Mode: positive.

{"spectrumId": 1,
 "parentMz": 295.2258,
 "ions": [[79.0537, 173, "C6H7+"], [81.0332, 526, "C5H5O+"], [81.0695, 330, "C6H9+"], [83.0489, 155, "C5H7O+"], [91.0531, 195, "C7H7+"], [93.0693, 317, "C7H9+"], [95.0488, 430, "C6H7O+"], [95.0842, 225, "C7H11+"], [105.0688, 273, "C8H9+"], [107.0845, 370, "C8H11+"], [109.0631, 191, "C7H9O+"], [109.0997, 233, "C8H13+"], [119.0838, 235, "C9H11+"], [121.1004, 155, "C9H13+"], [133.0995, 348, "C10H13+"], [135.1157, 146, "C10H15+"], [147.1156, 203, "C11H15+"], [151.1100, 999, "C10H15O+"], [161.1300, 177], [165.1265, 672, "C11H17O+"], [249.2200, 145, "C17H29O+"], [277.2152, 410, "C18H29O2+"]]}
Probably FA 18:3;O, C18H30O3, as [M+H]+. Estimated probability 0.70. Retention time: 7.3 min.

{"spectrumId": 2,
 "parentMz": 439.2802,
 "ions": [[95.0874, 40], [98.9834, 200, "H4O4P+"], [127.0149, 216, "C2H8O4P+"], [155.0087, 310, "C3H8O5P+"], [183.0414, 301, "C5H12O5P+"], [201.0525, 78], [239.2357, 73, "C16H31O+"], [313.2735, 999, "C19H37O3+"], [314.2770, 189], [437.2002, 48]]}
Tentatively CCCCCCCCCCCCCCCC(=O)OCC(O)COP(=O)(O)OCC or a related isomer (C21H43O7P, [M+H]+). Class: Glycerophospholipids. Estimated probability 0.69. Retention time: 7.8 min.
Candidates for C21H43O7P [M+H]+, with the chance of each: CCCCCCCCCCCCCCCC(=O)OCC(O)COP(=O)(O)OCC 0.69; CCCCCCCCCCCCCCCC(=O)OCC(O)COP(=O)(OC)OC 0.07; none of these 0.24

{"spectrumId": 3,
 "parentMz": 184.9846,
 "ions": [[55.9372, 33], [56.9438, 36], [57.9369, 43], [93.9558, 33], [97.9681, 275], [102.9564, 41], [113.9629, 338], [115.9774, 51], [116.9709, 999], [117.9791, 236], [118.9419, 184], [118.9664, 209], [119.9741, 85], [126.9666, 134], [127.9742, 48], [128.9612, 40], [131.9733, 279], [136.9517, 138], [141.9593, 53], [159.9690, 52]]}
Likely inorganic or metal-containing ion. Estimated probability 0.80. Retention time: 13.3 min.

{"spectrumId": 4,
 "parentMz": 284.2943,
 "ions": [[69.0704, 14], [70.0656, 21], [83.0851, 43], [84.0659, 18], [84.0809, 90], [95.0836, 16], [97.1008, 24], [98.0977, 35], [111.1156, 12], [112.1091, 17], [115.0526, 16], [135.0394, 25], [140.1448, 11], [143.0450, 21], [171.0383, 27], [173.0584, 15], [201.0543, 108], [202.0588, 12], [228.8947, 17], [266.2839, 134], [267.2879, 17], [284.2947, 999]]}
Ion C18H38NO+, likely [M+H]+ of C18H37NO; structure open. Retention time: 9.8 min.

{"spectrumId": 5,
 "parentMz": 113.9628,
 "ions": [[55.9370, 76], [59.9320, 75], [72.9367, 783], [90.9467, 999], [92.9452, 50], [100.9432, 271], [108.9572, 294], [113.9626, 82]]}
Likely inorganic or metal-containing ion. Estimated probability 0.80. Retention time: 13.3 min.

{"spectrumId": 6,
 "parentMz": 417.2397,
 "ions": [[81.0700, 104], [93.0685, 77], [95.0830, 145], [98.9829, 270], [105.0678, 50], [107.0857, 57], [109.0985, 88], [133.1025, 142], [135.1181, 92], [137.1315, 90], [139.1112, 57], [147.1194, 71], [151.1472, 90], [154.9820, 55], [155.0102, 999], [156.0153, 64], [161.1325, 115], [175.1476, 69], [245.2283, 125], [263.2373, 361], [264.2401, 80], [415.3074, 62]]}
Low-mass fragments fit 151.1472 C11H19+, 139.1112 C9H15O+, 137.1315 C10H17+, 107.0857 C8H11+, 93.0685 C7H9+, 81.0700 C6H9+. No confident formula. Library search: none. Retention time: 7.4 min.

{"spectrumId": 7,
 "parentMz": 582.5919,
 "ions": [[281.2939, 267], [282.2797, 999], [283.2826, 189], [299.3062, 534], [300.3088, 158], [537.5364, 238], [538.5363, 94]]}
Ion formula probably C36H76N3O2+. A better scan would help confirm this. Retention time: 11.9 min.

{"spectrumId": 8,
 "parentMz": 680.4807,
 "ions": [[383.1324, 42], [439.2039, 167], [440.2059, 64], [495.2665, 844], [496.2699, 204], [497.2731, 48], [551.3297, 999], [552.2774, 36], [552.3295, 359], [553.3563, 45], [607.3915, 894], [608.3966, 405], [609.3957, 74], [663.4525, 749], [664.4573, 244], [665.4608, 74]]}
Ion formula probably C42H67NO4P+. Retention time: 11.8 min.

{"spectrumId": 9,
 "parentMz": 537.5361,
 "ions": [[281.2946, 158, "C18H37N2+"], [282.2789, 999, "C18H36NO+"], [283.2822, 193], [299.3054, 178, "C18H39N2O+"], [300.3067, 33], [537.5350, 42, "C34H69N2O2+ precursor"]]}
Tentatively N-[2-(hexadecanoylamino)ethyl]hexadecanamide, CCCCCCCCCCCCCCCC(=O)NCCNC(=O)CCCCCCCCCCCCCCC or a related isomer (C34H68N2O2, [M+H]+). Estimated probability 0.68. Retention time: 11.9 min.
Candidates for C34H68N2O2 [M+H]+, with the chance of each: N-[2-(hexadecanoylamino)ethyl]hexadecanamide, CCCCCCCCCCCCCCCC(=O)NCCNC(=O)CCCCCCCCCCCCCCC 0.68; none of these 0.32

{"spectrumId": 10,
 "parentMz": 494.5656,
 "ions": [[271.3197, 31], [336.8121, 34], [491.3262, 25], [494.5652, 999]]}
Ion formula probably C34H72N+. A better scan would help confirm this. Retention time: 12.2 min.

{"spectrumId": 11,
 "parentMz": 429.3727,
 "ions": [[135.0783, 74], [137.0937, 57], [139.0740, 37], [149.0958, 159, "C10H13O+"], [163.1122, 163], [164.0814, 52], [165.0903, 999, "C10H13O2+"], [166.0950, 117], [175.1101, 48, "C12H15O+"], [177.0909, 243], [177.1255, 55, "C12H17O+"], [187.1116, 48, "C13H15O+"], [191.1050, 214, "C12H15O2+"], [201.1244, 61], [205.1217, 229, "C13H17O2+"], [206.1260, 47], [219.1344, 76], [220.1396, 37], [233.1525, 98, "C15H21O2+"], [247.1696, 39], [289.2158, 54, "C19H29O2+"], [429.3721, 169, "C29H49O2+ precursor"]]}
Ion C29H49O2+, likely [M+H]+ of C29H48O2; structure open. Estimated probability 0.72. Retention time: 10.6 min.
Candidates for C29H48O2 [M+H]+, with the chance of each: C=C(C)CCCC(C)CCCC(C)CCCC1(C)CCc2c(C)c(O)c(C)c(C)c2O1 0.30; C=C(C)C(CCC(C)CCCC(C)C)CCC1(C)CCc2c(C)c(O)c(C)c(C)c2O1 0.03; none of these 0.67

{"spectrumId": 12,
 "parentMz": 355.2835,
 "ions": [[81.0691, 525, "C6H9+"], [93.0697, 311, "C7H9+"], [95.0850, 811, "C7H11+"], [105.0705, 164], [107.0845, 222, "C8H11+"], [109.1001, 742, "C8H13+"], [119.0837, 240], [121.0990, 405], [123.1157, 427, "C9H15+"], [133.1018, 515], [135.1153, 258, "C10H15+"], [137.1323, 314, "C10H17+"], [147.1162, 353, "C11H15+"], [149.1330, 251], [151.1466, 231, "C11H19+"], [161.1314, 322, "C12H17+"], [163.1479, 239, "C12H19+"], [175.1460, 339, "C13H19+"], [245.2256, 732, "C18H29+"], [263.2358, 999, "C18H31O+"], [264.2377, 186], [337.2732, 291, "C21H37O3+"]]}
Ion C21H39O4+, likely [M+H]+ of C21H38O4; structure open. Estimated probability 0.95. Retention time: 8.1 min.

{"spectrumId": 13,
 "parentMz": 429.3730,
 "ions": [[109.0968, 39], [149.0965, 105], [163.1117, 147], [164.0814, 72], [165.0891, 999, "C10H13O2+"], [166.0945, 97], [175.1104, 62, "C12H15O+"], [177.0910, 128], [189.1268, 35], [191.1050, 262, "C12H15O2+"], [192.1120, 39], [201.1201, 31], [205.1206, 143, "C13H17O2+"], [206.1265, 40], [219.1351, 46], [233.1494, 35], [261.1910, 33], [289.2095, 33], [303.2370, 37], [429.3727, 246, "C29H49O2+ precursor"]]}
Ion formula C29H49O2+; adduct and structure open. A better scan would help confirm this. Estimated probability 0.97. Retention time: 10.0 min.

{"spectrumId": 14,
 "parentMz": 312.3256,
 "ions": [[88.0752, 116, "C4H10NO+"], [310.3140, 55], [312.3251, 999, "C20H42NO+ precursor"]]}
Ion C20H42NO+, likely [M+H]+ of C20H41NO; structure open. Estimated probability 0.82. Retention time: 9.4 min.
Candidates for C20H41NO [M+H]+, with the chance of each: 4-hexadecylmorpholine, CCCCCCCCCCCCCCCCN1CCOCC1 0.34; none of these 0.66

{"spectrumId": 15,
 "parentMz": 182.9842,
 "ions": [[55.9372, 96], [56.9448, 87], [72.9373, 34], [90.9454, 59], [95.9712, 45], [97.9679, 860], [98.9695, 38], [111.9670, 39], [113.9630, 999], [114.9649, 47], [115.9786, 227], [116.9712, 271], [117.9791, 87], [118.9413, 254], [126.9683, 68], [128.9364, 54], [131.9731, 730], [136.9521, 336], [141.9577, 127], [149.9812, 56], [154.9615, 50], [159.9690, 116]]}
Likely inorganic or metal-containing ion. Estimated probability 0.80. Retention time: 13.3 min.

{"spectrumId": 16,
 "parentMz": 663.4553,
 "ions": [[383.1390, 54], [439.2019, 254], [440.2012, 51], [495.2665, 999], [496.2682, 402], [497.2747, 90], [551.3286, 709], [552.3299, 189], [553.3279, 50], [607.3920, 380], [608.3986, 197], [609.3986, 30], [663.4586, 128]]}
Ion formula C42H64O4P+; adduct and structure open. Retention time: 11.8 min.

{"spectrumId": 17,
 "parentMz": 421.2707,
 "ions": [[98.9836, 266, "H4O4P+"], [149.0200, 51], [155.0098, 999, "C3H8O5P+"], [183.0407, 569, "C5H12O5P+"], [184.0438, 58]]}
Ion formula probably C21H42O6P+. Estimated probability 0.58. Retention time: 7.8 min.

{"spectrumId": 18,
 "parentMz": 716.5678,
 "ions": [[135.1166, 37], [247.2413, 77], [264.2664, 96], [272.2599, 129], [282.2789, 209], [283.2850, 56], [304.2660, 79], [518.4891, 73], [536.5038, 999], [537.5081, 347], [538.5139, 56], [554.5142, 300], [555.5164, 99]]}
Ion formula C40H78NO9+; adduct and structure open. Retention time: 10.1 min.

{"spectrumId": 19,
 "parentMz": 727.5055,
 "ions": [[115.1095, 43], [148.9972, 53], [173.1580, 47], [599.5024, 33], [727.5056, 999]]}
Ion formula probably C41H74O8P+. The selected precursor is its M+2 isotope peak. Retention time: 11.0 min.

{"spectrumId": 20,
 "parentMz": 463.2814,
 "ions": [[81.0695, 55, "C6H9+"], [95.0850, 89, "C7H11+"], [98.9836, 327, "H4O4P+"], [107.0846, 34], [109.1002, 59, "C8H13+"], [121.1006, 44, "C9H13+"], [123.1150, 58], [127.0144, 370, "C2H8O4P+"], [133.0992, 43], [135.1169, 34], [147.1149, 33], [149.1318, 35], [155.0094, 586, "C3H8O5P+"], [161.1312, 30], [183.0409, 520, "C5H12O5P+"], [184.0421, 37], [201.0508, 126, "C5H14O6P+"], [263.2346, 38], [337.2729, 999, "C21H37O3+"], [338.2759, 241], [339.2799, 34]]}
Tentatively CCCCCC=CCC=CCCCCCCCC(=O)OCC(O)COP(=O)(O)OCC or a related isomer (C23H43O7P, [M+H]+). Class: Glycerophospholipids. Estimated probability 0.52. Retention time: 7.5 min.
Candidates for C23H43O7P [M+H]+, with the chance of each: CCCCCC=CCC=CCCCCCCCC(=O)OCC(O)COP(=O)(O)OCC 0.41; CCCCCC=CCC=CCCCCCCCC(=O)OC(CO)COP(=O)(O)OCC (in silico) 0.05; none of these 0.54

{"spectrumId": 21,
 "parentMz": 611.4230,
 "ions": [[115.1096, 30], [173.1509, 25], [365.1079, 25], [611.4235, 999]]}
Ion formula probably C36H60NaO6+. A better scan would help confirm this. Retention time: 10.2 min.

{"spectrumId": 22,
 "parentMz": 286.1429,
 "ions": [[112.0770, 68], [115.0507, 126], [115.9645, 79], [116.9694, 93], [117.9598, 64], [131.0517, 53], [133.9725, 73], [135.0444, 441], [138.0887, 87], [143.0489, 181, "C10H7O+"], [171.0444, 181], [201.0533, 999, "C12H9O3+"], [202.0584, 131], [210.8854, 84], [228.8967, 102], [233.9002, 99], [256.8910, 47], [286.1403, 104, "C17H20NO3+ precursor"]]}
Ion formula C17H20NO3+; adduct and structure open. A better scan would help confirm this. Estimated probability 0.97. Retention time: 10.7 min.

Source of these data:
Source given for the study: food metagenome
Instrument: maXis
Study design: Global FoodOmics survey of thousands of food and beverage samples, ethanol-extracted and profiled by untargeted LC-MS/MS. It includes a cider fermentation time series of apple juice and skin sampled over fermentation days across orchards and apple varieties.
Sample: extract: ethanol-water; material: food; method: C18 reverse phase, positive ESI, maXis Impact HD
Dataset: GFOP - Food - Plate1-26;28
MassIVE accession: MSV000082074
